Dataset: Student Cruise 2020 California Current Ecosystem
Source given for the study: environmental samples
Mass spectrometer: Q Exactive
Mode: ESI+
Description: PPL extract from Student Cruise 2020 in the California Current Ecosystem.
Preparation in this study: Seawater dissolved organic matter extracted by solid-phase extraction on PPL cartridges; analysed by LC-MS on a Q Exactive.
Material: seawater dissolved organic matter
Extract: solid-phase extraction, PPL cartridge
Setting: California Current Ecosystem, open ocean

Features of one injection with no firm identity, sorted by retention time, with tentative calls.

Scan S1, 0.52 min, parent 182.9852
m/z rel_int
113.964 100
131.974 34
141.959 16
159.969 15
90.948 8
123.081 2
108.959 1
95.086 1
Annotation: Reads as inorganic or metal-containing ion.

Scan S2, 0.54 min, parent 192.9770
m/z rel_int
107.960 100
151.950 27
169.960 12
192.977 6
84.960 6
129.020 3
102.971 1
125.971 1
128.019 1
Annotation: Probably not a sample metabolite as such: calcium adduct ion, CaC3H4N3O3Na+.

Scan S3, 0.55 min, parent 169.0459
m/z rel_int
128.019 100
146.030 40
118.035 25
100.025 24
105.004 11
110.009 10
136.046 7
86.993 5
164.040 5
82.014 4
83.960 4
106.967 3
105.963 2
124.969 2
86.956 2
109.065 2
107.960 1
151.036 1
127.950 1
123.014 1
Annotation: Probably not a sample metabolite as such: magnesium adduct ion, MgC5H9N2O3+.

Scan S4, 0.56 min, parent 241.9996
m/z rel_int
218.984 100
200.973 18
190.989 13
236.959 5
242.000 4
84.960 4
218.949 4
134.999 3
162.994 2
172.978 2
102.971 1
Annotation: Reads as inorganic or metal-containing ion.

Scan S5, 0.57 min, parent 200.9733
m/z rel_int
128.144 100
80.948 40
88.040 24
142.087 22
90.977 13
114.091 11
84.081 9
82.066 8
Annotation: Probably not a sample metabolite as such: calcium adduct ion, CaC8H3NO3+. This scan alone may not settle the call.

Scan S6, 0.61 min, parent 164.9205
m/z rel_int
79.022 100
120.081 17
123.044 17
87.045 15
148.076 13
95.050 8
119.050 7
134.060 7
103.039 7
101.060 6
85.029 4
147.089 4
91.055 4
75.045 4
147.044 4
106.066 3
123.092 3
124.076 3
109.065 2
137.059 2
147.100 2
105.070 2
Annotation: No confident formula. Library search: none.

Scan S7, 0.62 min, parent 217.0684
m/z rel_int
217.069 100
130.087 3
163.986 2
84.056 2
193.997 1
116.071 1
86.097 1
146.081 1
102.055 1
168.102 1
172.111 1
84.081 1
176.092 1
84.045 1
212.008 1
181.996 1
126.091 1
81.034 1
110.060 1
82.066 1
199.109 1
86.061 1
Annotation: Reads as inorganic or metal-containing ion. This scan alone may not settle the call.

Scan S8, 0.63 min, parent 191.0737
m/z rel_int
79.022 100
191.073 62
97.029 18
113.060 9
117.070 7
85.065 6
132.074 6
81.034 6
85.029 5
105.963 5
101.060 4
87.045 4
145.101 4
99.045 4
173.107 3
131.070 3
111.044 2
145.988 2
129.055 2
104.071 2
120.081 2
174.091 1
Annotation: Tentative formulas, best first: C8H15O3S+ 0.80. Under C8H15O3S+: assigned ions: 113.060 C6H9O2+, 97.029 C5H5O2+, 85.065 C5H9O+, 85.029 C4H5O2+, 81.034 C5H5O+, 79.022 C2H7OS+. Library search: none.

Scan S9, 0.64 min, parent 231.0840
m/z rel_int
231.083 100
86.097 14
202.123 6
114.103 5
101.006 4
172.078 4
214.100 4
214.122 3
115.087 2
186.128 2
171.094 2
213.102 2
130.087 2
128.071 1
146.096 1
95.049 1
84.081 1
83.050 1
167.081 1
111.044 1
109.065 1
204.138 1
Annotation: Low-mass fragments fit 128.071 C6H10NO2+, 115.087 C5H11N2O+, 95.049 C6H7O+, 84.081 C5H10N+. No confident formula. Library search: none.

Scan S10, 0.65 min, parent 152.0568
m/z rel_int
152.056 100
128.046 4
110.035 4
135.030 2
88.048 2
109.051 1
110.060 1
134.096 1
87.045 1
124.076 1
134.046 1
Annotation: Composition C5H6N5O+; not identified further.

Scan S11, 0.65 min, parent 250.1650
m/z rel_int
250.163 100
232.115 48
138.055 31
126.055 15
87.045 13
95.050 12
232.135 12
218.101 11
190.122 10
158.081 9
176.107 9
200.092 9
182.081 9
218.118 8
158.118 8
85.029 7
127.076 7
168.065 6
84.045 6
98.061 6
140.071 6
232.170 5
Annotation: Low-mass fragments fit 158.118 C8H16NO2+, 87.045 C4H7O2+. No confident formula. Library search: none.

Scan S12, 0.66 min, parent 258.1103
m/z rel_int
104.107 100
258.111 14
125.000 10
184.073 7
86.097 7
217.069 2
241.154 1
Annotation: Tentative formulas, best first: C8H21NO6P+ 0.64; C10H21KNO4+ 0.10. Under C8H21NO6P+: peaks explained: 184.073 C5H15NO4P+, 125.000 C2H6O4P+, 104.107 C5H14NO+, 86.097 C5H12N+. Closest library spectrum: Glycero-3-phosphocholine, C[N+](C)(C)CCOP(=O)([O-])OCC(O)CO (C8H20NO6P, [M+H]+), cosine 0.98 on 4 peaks; too weak to name it.

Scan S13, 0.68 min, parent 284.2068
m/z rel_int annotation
239.149 100 C10H23O6+ (C2H7N lost)
89.060 72 C4H9O2+ (C8H21NO4 lost)
133.086 60
127.039 16 C6H7O3+ (C6H23NO3 lost)
177.113 7
151.097 6 C6H15O4+ (C6H15NO2 lost)
195.123 6 C8H19O5+ (C4H11NO lost)
266.176 5
152.057 5 C4H10NO5+ (C8H20O lost)
76.076 4
248.165 3
86.097 3
199.060 3
90.064 3
185.044 2
87.044 2
235.081 2
97.029 2
154.123 2
266.148 2
98.097 2
84.081 2
Annotation: [M+NH4]+ of C12H26O6; best candidate, uncertain: 3,6,9,12,15-Pentaoxaheptadecan-1-ol, CCOCCOCCOCCOCCOCCO. Likely class: Organooxygen compounds.
Chance of each structure for C12H26O6 [M+NH4]+: 3,6,9,12,15-Pentaoxaheptadecan-1-ol, CCOCCOCCOCCOCCOCCO: 53% | something else: 47%

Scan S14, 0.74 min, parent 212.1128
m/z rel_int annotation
85.029 100 C4H5O2+ (C3H13NO4 lost)
145.050 59 C6H9O4+ (CH9NO2 lost)
91.040 48 C3H7O3+ (C4H11NO3 lost)
127.039 46 C6H7O3+ (CH11NO3 lost)
163.060 44 C6H11O5+ (CH7NO lost)
97.029 33 C5H5O2+ (C2H13NO4 lost)
99.045 6 C5H7O2+ (C2H11NO4 lost)
152.038 5
109.029 4 C6H5O2+ (CH13NO4 lost)
138.128 4
81.034 3
87.045 2
115.039 2
89.060 2
103.039 2
170.062 2
96.045 2
194.154 1
84.081 1
124.039 1
195.123 1
117.055 1
Annotation: [M+NH4]+ of C7H14O6; a weak lead is Methyl beta-galactoside, COC1OC(CO)C(O)C(O)C1O or something close to it. Likely class: Organooxygen compounds.
Chance of each structure for C7H14O6 [M+NH4]+: Methyl beta-galactoside, COC1OC(CO)C(O)C(O)C1O: 51% | 1-(5-hydroxy-4-methoxy-1,3-dioxan-2-yl)ethane-1,2-diol, COC1OC(C(O)CO)OCC1O: 11% | something else: 38%

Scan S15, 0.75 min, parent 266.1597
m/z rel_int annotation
266.160 100 C11H24NO6+ precursor
103.039 15 C4H7O3+ (C7H17NO3 lost)
97.029 6 C5H5O2+ (C6H19NO4 lost)
234.095 3
104.108 3 C5H14NO+ (C6H10O5 lost)
147.065 3 C6H11O4+ (C5H13NO2 lost)
101.060 3 C5H9O2+ (C6H15NO4 lost)
175.060 2
127.039 2 C6H7O3+ (C5H17NO3 lost)
248.128 2
177.115 2 C11H15NO+•
115.039 2 C5H7O3+ (C6H17NO3 lost)
206.118 2
248.148 2
192.102 2
149.064 2
75.045 2 C3H7O2+ (C8H17NO4 lost)
156.065 1
144.066 1 C6H10NO3+ (C5H14O3 lost)
111.044 1 C6H7O2+ (C5H17NO4 lost)
87.044 1 C4H7O2+ (C7H17NO4 lost)
168.066 1 C8H10NO3+ (C3H14O3 lost)
Annotation: Best ion formula, uncertain: C11H24NO6+. This scan alone may not settle the call.

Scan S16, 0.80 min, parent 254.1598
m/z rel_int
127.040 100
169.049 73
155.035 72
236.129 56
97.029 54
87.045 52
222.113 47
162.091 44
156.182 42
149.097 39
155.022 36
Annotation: Best ion formula, uncertain: C10H24NO6+. This spectrum alone may not be enough to confirm it.

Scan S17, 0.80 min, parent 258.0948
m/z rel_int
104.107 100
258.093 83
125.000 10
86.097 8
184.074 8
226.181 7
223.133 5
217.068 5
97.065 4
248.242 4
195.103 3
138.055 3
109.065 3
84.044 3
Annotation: Low-mass fragments fit 104.107 C5H14NO+, 86.097 C5H12N+. Commonly read as 104.107 (choline), though other structures fit. Tentative formulas, best first: C15H16NOS+ 0.55; C9H17NNaO6+ 0.32. The first would be C15H15NOS as [M+H]+. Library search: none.

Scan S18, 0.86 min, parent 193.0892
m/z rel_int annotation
131.070 100 C6H11O3+ (C2H6S lost)
134.035 16
103.039 16 C4H7O3+ (C4H10S lost)
133.032 11 C5H9O2S+ (C3H8O lost)
113.060 8 C6H9O2+ (C2H8OS lost)
99.045 5 C5H7O2+ (C3H10OS lost)
117.055 3
119.090 2
118.087 1
146.060 1
87.027 1
129.018 1
161.100 1
81.034 1
81.018 1
75.064 1
Annotation: C8H17O3S+; most likely C8H17O3S as [M]+. No structure assigned.
Chance of each structure for C8H17O3S [M]+: COC(=O)CC(O)CC[S+](C)C (in silico): 14% | something else: 86%

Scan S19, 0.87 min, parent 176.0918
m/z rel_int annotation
84.045 100 C4H6NO+ (C3H8O3 lost)
116.071 65 C5H10NO2+ (C2H4O2 lost)
144.066 43 C6H10NO3+ (CH4O lost)
159.065 10 C7H11O4+ (NH3 lost)
158.081 9 C7H12NO3+ (H2O lost)
176.093 8 C7H14NO4+ precursor
102.055 7 C4H8NO2+ (C3H6O2 lost)
98.061 4 C5H8NO+ (C2H6O3 lost)
127.039 2
144.102 2
99.044 2
95.013 2
117.055 1
Annotation: [M+H]+ of C7H13NO4; best candidate, uncertain: dimethyl 2-aminopentanedioate, COC(=O)CCC(N)C(=O)OC. Likely class: Carboxylic acids and derivatives.
Chance of each structure for C7H13NO4 [M+H]+: dimethyl 2-aminopentanedioate, COC(=O)CCC(N)C(=O)OC: 70% | something else: 30%

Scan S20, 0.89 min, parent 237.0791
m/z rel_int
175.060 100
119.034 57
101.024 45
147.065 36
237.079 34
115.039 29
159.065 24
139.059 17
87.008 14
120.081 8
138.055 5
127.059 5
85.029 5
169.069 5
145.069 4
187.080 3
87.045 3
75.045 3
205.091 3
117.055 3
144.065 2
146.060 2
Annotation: Tentative formulas, best first: C9H17O5S+ 0.85. The first would be C9H16O5S as [M+H]+. Under C9H17O5S+: main product ions: 175.060 C7H11O5+, 159.065 C7H11O4+, 147.065 C6H11O4+, 139.059 C8H11S+, 127.059 C7H11S+, 119.034 C4H7O4+, 115.039 C5H7O3+, 101.024 C4H5O3+, 87.008 C3H3O3+, 85.029 C4H5O2+. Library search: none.

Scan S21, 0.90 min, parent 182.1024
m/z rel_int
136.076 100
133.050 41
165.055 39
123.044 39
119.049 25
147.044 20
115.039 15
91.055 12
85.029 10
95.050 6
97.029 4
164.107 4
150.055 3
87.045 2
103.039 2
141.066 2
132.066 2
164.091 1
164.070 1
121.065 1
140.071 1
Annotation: C6H16NO5+; most likely C6H12O5 as [M+NH4]+. No structure assigned. Much of the strong signal is not assigned to this ion.

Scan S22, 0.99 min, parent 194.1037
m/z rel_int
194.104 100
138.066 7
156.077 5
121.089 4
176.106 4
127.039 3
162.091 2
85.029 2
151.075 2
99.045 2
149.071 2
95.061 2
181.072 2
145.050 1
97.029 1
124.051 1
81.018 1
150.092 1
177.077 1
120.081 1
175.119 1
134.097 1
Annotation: Mass differences fit NH3 to 177.077. Low-mass fragments fit 150.092 C9H12NO+, 149.071 C8H9N2O+, 138.066 C6H8N3O+, 134.097 C9H12N+, 124.051 C5H6N3O+, 120.081 C8H10N+, 95.061 C5H7N2+. No confident formula. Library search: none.
